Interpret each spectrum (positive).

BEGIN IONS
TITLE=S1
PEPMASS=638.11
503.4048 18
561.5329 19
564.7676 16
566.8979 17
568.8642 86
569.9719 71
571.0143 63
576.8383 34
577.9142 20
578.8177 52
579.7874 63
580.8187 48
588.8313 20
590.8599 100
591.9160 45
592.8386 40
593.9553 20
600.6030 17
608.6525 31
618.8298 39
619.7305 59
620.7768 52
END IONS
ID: Likely inorganic or metal-containing ion. Retention 27.0 min.

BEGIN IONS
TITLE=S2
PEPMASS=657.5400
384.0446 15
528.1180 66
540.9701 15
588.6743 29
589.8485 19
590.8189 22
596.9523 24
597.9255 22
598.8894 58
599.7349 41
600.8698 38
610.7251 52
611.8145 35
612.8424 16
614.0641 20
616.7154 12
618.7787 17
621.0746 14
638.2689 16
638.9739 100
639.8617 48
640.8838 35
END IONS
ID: Likely inorganic or metal-containing ion. Retention 28.0 min.

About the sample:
Species: Mus musculus
MS platform: LTQ FT
Study design: Mouse embryo tissue sections at embryonic day 12.5 or 15.5 were analysed by nanoDESI mass spectrometry with data-dependent MS/MS. Different embryonic regions (spinal cord, motor pool, limb, abdomen, trunk) and solvents were sampled, covering phospholipids and small metabolites.
Material: abdomen tissue section
Time: embryonic day 12.5
Data set: mouse embryo tissue section nanoDESI data dependent collection
Accession: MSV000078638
